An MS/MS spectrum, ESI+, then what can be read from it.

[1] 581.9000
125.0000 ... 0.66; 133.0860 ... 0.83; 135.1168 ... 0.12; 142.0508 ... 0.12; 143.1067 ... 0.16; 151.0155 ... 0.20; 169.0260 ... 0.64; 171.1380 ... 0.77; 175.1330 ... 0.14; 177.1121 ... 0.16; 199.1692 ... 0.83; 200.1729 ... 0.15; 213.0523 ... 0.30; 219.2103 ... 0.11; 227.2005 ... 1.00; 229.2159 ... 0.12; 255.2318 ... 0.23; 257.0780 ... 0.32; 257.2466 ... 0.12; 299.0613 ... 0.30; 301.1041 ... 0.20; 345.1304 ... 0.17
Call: Small ions: 142.0508 C6H8NO3+, 135.1168 C10H15+. RT 2212 s.

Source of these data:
Sample origin: Theonella swinhoei
MS platform: Q Exactive
Preparation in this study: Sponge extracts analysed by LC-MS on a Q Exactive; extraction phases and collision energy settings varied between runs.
Data set: Theonella swinhoei (white chemotype)
